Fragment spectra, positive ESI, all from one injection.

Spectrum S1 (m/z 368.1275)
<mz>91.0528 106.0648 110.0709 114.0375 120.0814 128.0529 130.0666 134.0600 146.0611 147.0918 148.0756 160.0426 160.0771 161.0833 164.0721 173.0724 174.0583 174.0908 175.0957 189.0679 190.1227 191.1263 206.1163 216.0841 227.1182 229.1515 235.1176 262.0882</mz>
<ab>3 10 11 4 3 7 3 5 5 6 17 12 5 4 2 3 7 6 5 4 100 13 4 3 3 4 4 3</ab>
<ann>"" "C7H8N+" "C5H8N3+" "C5H8NS+" "" "C6H10NS+" "" "C8H8NO+" "" "C9H11N2+" "C9H10NO+" "C6H10NO2S+" "" "" "" "" "C7H12NO2S+" "C11H12NO+" "C8H15O4+" "" "C12H16NO+" "" "" "" "" "" "" ""</ann>
Best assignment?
Ion formula probably C16H22N3O5S+. Estimated probability 0.68. Retention time: 1.7 min.
Possible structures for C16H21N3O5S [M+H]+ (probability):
39% CC1(C)SC(C(NC(=O)C(N)c2ccccc2)C(=O)O)NC1C(=O)O
3% CC1(C)SC(C(NC(=O)C(N)c2ccccc2)C2OO2)NC1C(=O)O
3% CC(C)(S)C(N=CC(NC(=O)C(N)c1ccccc1)C(=O)O)C(=O)O (in silico)
55% none of these

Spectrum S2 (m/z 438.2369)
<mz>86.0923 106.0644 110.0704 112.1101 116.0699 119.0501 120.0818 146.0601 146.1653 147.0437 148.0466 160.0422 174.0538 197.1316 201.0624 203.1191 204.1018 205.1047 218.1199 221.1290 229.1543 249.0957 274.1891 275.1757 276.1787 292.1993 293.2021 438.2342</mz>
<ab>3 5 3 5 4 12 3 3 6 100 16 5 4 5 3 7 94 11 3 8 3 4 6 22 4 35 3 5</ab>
<ann>"" "C7H8N+" "" "" "C5H10NO2+" "" "" "" "C7H20N3+" "C9H7O2+ coumaroyl acylium" "" "" "" "C15H17+" "" "" "C12H14NO2+" "" "" "C12H17N2O2+" "" "" "" "C16H23N2O2+" "" "" "" "C25H32N3O4+ precursor"</ann>
Which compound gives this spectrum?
[M+H]+ of C25H31N3O4, probably Dicoumaroyl Spermidine, O=C(C=Cc1ccc(O)cc1)NCCCCNCCCNC(=O)C=Cc1ccc(O)cc1. Estimated probability 0.77. Retention time: 2.0 min.
Possible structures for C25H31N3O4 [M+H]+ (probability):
77% Dicoumaroyl Spermidine, O=C(C=Cc1ccc(O)cc1)NCCCCNCCCNC(=O)C=Cc1ccc(O)cc1
7% O=C1CC(c2ccc(O)cc2)NCCCN(C(=O)C=Cc2ccc(O)cc2)CCCCN1
16% none of these

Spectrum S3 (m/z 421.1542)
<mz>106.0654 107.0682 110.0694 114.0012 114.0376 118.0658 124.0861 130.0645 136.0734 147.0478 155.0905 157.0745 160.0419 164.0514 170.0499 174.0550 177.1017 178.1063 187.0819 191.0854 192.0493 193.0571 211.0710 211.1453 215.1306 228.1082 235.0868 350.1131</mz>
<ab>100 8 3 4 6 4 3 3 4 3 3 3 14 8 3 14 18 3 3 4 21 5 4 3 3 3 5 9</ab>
<ann>"C7H8N+" "" "" "C4H4NOS+" "C5H8NS+" "" "" "" "" "" "" "" "C6H10NO2S+" "" "" "C10H8NO2+" "C10H13N2O+" "" "" "" "" "C4H9N4O5+" "" "" "" "" "" ""</ann>
What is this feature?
Tentatively CC(N)C(=O)NC(C(=O)NC1C(=O)N2C1SC(C)(C)C2C(=O)O)c1ccccc1 or a related isomer (C19H24N4O5S, [M+H]+). Likely class: Peptidomimetics. Estimated probability 0.60. Retention time: 2.0 min.
Possible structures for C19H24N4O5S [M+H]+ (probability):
60% CC(N)C(=O)NC(C(=O)NC1C(=O)N2C1SC(C)(C)C2C(=O)O)c1ccccc1
40% none of these

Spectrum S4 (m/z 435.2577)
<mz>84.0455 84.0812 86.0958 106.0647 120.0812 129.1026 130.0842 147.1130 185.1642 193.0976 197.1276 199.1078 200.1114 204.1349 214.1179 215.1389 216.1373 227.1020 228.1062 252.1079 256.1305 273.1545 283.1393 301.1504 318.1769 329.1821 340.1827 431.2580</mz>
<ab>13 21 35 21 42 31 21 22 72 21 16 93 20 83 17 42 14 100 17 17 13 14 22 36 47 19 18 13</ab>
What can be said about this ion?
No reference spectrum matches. No confident formula. Small ions: 147.1130 C6H15N2O2+, 129.1026 C6H13N2O+, 120.0812 C8H10N+, 106.0647 C7H8N+, 86.0958 C5H12N+, 84.0812 C5H10N+. Often a marker: 120.0812 (phenylalanine immonium), 86.0958 (leucine or isoleucine immonium), 84.0812 (lysine or pipecolate immonium); isomers are possible. Retention time: 1.9 min.

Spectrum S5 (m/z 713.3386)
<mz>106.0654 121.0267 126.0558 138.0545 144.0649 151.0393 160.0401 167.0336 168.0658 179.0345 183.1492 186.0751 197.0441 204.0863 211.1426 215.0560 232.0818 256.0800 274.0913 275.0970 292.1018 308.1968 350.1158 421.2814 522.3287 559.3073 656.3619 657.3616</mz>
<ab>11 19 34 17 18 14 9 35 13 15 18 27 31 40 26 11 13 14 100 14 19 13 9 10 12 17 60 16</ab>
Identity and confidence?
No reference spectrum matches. No confident formula. Small ions: 168.0658 C8H10NO3+, 144.0649 C6H10NO3+, 138.0545 C7H8NO2+, 106.0654 C7H8N+. Retention time: 1.8 min.

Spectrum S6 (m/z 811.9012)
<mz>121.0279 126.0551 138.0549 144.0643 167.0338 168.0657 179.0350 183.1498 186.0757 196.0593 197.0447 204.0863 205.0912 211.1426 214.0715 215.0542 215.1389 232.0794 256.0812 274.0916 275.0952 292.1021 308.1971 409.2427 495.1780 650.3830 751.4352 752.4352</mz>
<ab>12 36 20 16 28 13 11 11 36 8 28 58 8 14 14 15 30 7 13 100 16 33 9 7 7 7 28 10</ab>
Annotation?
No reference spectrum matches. No confident formula. Small ions: 168.0657 C8H10NO3+, 138.0549 C7H8NO2+, 126.0551 C6H8NO2+. Retention time: 1.9 min.

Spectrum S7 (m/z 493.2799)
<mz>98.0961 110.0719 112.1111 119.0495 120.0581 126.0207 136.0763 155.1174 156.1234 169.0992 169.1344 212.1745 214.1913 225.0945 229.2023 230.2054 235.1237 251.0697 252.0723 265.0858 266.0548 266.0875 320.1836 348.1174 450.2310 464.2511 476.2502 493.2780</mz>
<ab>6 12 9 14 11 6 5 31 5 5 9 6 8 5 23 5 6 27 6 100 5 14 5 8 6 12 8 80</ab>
<ann>"C6H12N+" "C5H8N3+" "C7H14N+" "C8H7O+" "" "" "C8H10NO+" "C8H15N2O+" "" "" "" "C11H22N3O+" "C11H24N3O+" "" "C11H25N4O+" "" "" "C16H11O3+" "" "C17H13O3+" "C14H8N3O3+" "" "" "" "" "" "" "C28H37N4O4+ precursor"</ann>
What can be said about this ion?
Tentatively O=C1CC2NCCCNCCCCN(CCCN1)C(=O)C1c3c(cccc32)OC1c1ccc(O)cc1 or a related isomer (C28H36N4O4, [M+H]+). Estimated probability 0.51. Retention time: 2.0 min.
Possible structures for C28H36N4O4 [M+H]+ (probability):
27% O=C1C2c3cc(ccc3OC2c2ccc(O)cc2)C2CC(O)=NCCCN1CCCCNCCCN2
15% O=C1CC2NCCCNCCCCN(CCCN1)C(=O)C=Cc1ccc(O)c(c1)Oc1ccc2cc1
14% O=C1CC2NCCCNCCCCN(CCCN1)C(=O)C1c3c(cccc32)OC1c1ccc(O)cc1
44% none of these

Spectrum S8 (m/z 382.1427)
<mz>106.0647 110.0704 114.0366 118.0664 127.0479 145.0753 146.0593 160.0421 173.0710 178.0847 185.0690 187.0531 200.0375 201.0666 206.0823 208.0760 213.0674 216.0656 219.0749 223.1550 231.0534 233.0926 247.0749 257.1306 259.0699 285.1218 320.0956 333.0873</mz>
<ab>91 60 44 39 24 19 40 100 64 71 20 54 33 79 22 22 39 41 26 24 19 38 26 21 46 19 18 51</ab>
<ann>"C7H8N+" "C5H8N3+" "C5H8NS+" "" "" "C9H9N2+" "C9H8NO+" "C6H10NO2S+" "C10H9N2O+" "" "" "" "C8H10NO3S+" "" "" "" "" "C12H10NO3+" "" "" "" "C12H13N2O3+" "C9H15N2O4S+" "C12H21N2O2S+" "C13H11N2O4+" "C16H17N2O3+" "C16H18NO4S+" ""</ann>
What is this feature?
Ion C17H24N3O5S+, likely [M+H]+ of C17H23N3O5S; structure open. Likely class: Carboxylic acids and derivatives. A better scan would help confirm this. Estimated probability 0.81. Retention time: 2.0 min.
Possible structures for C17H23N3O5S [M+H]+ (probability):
7% COC(=O)C(NC(=O)C(N)c1ccccc1)C1NC(C(=O)O)C(C)(C)S1 (in silico)
3% CC1(C)SC(CC(NC(=O)C(N)c2ccccc2)C(=O)O)NC1C(=O)O
90% none of these

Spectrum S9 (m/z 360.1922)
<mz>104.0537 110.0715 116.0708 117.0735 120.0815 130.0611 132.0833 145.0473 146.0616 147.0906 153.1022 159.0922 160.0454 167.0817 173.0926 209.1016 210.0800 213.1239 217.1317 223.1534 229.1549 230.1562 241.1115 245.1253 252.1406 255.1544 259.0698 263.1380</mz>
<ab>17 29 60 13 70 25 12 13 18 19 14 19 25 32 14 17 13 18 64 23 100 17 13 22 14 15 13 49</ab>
<ann>"" "C5H8N3+" "C5H10NO2+" "" "C8H10N+" "C4H8N3O2+" "" "" "" "C9H11N2+" "C8H13N2O+" "C10H11N2+" "" "C8H11N2O2+" "C7H13N2O3+" "" "" "C10H17N2O3+" "" "" "C11H21N2O3+" "" "" "" "" "" "" "C14H19N2O3+"</ann>
Identity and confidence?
Ion C19H26N3O4+, likely [M+H]+ of C19H25N3O4; structure open. A better scan would help confirm this. Estimated probability 0.72. Retention time: 1.9 min.
Possible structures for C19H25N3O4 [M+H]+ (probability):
27% Phe-Pro-Pro, NC(Cc1ccccc1)C(=O)N1CCCC1C(=O)N1CCCC1C(=O)O
7% Pro-Phe-Pro, O=C(NC(Cc1ccccc1)C(=O)N1CCCC1C(=O)O)C1CCCN1
66% none of these

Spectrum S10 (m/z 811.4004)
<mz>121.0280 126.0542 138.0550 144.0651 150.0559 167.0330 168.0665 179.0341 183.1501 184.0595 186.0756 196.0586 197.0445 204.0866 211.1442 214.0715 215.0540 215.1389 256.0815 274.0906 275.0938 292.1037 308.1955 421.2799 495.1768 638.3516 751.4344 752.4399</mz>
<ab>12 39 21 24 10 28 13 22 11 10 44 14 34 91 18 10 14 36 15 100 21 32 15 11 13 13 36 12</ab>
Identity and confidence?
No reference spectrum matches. No confident formula. Small ions: 144.0651 C6H10NO3+, 138.0550 C7H8NO2+. Retention time: 1.9 min.

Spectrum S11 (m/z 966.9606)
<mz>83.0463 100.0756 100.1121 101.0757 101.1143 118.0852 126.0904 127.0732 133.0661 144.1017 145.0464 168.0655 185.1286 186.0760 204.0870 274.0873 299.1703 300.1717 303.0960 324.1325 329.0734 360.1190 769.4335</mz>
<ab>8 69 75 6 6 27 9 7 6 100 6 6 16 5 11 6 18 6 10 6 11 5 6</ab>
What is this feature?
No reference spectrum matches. No confident formula. Small ions: 168.0655 C8H10NO3+, 144.1017 C7H14NO2+, 100.1121 C6H14N+, 100.0756 C5H10NO+. Retention time: 1.8 min.

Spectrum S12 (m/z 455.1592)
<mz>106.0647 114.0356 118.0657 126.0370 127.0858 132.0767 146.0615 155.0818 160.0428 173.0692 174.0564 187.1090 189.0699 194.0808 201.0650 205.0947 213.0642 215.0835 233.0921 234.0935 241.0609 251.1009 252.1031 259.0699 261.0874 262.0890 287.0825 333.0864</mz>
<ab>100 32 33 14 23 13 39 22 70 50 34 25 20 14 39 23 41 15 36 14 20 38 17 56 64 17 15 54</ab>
<ann>"C7H8N+" "" "C8H8N+" "C6H8NS+" "C6H11N2O+" "C4H10N3O2+" "" "C7H11N2O2+" "C6H10NO2S+" "" "" "" "C15H9+" "C10H12NO3+" "" "" "C4H13N4O4S+" "" "C12H13N2O3+" "" "C13H9N2O3+" "" "" "" "C13H13N2O4+" "" "C12H17NO5S+•" "C11H17N4O6S+"</ann>
Annotation?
Ion C19H27N4O7S+, likely [M+H]+ of C19H26N4O7S; structure open. Estimated probability 0.80. Retention time: 1.8 min.
Possible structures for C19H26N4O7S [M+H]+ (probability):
15% CC1(C)SC(C(NC(=O)C(N)c2ccccc2)C(=O)NC(CO)C(=O)O)NC1C(=O)O (in silico)
85% none of these

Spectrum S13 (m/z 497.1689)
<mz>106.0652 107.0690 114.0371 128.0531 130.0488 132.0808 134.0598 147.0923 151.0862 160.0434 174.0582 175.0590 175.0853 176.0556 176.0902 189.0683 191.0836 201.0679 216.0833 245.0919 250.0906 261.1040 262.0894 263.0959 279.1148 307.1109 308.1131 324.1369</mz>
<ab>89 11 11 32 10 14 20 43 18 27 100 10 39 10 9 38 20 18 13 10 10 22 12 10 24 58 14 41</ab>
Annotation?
Probably not a sample metabolite as such: calcium adduct ion, CaC17H35N3O9S+. Estimated probability 0.57. Retention time: 1.8 min.

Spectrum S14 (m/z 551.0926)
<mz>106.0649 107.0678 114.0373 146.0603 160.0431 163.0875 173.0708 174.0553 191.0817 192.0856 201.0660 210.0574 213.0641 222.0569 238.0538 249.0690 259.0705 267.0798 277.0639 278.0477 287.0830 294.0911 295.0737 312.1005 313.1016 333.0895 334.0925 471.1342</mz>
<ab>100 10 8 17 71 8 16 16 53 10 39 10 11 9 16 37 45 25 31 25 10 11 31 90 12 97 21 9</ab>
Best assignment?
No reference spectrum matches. No confident formula. Small ions: 106.0649 C7H8N+. Retention time: 1.9 min.

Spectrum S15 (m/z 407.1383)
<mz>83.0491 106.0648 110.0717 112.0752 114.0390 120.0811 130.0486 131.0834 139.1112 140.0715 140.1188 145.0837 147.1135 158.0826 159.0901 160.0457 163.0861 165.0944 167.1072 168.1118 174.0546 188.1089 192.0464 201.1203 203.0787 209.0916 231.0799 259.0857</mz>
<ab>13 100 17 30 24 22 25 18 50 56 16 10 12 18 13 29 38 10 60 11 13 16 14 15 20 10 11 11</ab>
<ann>"C5H7O+" "C7H8N+" "C5H8N3+" "C6H10NO+" "" "C8H10N+" "" "" "C9H15O+" "" "C7H14N3+" "" "C6H15N2O2+" "C10H10N2+•" "" "" "C9H11N2O+" "C7H17O2S+" "C10H15O2+" "" "C10H8NO2+" "" "" "" "" "C10H13N2O3+" "" ""</ann>
Identity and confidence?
Tentatively CC1(C)SC2C(NC(=O)C(NC(=O)CN)c3ccccc3)C(=O)N2C1C(=O)O or a related isomer (C18H22N4O5S, [M+H]+). Estimated probability 0.50. Retention time: 1.9 min.
Possible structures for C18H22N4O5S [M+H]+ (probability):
35% CC1(C)SC2C(NC(=O)C(NC(=O)CN)c3ccccc3)C(=O)N2C1C(=O)O
10% CNC(=O)NC(C(=O)NC1C(=O)N2C1SC(C)(C)C2C(=O)O)c1ccccc1
3% CC1(C)SC2C(NC(=O)C(N)c3ccccc3)C(=O)N2C1C(=O)NCC(=O)O (in silico)
52% none of these

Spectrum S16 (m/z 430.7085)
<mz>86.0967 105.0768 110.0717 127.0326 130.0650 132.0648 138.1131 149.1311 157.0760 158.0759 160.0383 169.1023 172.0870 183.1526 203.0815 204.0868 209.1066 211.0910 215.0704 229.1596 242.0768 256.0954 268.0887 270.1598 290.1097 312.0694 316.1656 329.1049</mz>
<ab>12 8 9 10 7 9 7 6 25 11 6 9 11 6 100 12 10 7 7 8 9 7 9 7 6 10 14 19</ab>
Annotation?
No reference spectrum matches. No confident formula. Small ions: 157.0760 C10H9N2+, 132.0648 C5H10NO3+, 130.0650 C9H8N+, 86.0967 C5H12N+. Retention time: 2.0 min.

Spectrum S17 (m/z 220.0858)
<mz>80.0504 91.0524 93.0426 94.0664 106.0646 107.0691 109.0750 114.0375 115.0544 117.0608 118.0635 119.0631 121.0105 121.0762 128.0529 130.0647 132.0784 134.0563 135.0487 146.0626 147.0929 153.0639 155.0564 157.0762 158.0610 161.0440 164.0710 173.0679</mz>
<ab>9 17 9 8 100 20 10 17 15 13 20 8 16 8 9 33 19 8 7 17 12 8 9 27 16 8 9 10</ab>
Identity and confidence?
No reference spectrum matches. Formula candidates: C14H10N3+ 0.11. Small ions: 157.0762 C10H9N2+, 130.0647 C9H8N+, 115.0544 C9H7+. Often a marker: 130.0647 (indole methylene); isomers are possible. Retention time: 1.8 min.

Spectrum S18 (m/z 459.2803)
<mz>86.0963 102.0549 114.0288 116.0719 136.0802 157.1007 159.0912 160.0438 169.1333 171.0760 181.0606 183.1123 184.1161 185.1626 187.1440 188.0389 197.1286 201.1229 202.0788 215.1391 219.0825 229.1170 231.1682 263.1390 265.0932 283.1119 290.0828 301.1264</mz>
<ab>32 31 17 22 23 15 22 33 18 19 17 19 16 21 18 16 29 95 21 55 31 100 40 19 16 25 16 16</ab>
<ann>"C5H12N+" "C4H8NO2+" "C3H4N3O2+" "" "" "C12H13+" "C10H11N2+" "" "C9H17N2O+" "C7H11N2O3+" "C8H9N2O3+" "C9H15N2O2+" "" "" "C9H19N2O2+" "" "C10H17N2O2+" "C9H17N2O3+" "" "C10H19N2O3+" "" "C10H17N2O4+" "" "" "" "" "" ""</ann>
Which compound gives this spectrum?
Ion formula probably C21H39N4O7+. Estimated probability 0.54. Retention time: 2.0 min.

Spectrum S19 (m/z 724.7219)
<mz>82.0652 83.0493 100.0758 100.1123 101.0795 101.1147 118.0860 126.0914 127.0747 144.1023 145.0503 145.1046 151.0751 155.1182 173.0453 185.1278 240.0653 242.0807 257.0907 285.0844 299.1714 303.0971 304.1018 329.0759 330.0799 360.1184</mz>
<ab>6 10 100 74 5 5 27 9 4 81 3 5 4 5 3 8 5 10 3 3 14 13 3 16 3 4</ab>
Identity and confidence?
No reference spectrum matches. No confident formula. Small ions: 144.1023 C7H14NO2+, 126.0914 C7H12NO+, 118.0860 C5H12NO2+, 100.1123 C6H14N+, 100.0758 C5H10NO+, 83.0493 C5H7O+, 82.0652 C5H8N+. Retention time: 1.7 min.

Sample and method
Organism: Mus musculus
Instrument: impact
Study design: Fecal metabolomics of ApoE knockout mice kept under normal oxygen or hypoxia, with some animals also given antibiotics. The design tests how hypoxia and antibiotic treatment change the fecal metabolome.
Genotype: ApoE knockout
Material: feces
Dataset: ApoE-Knockout Mice Hypoxia Antibiotics
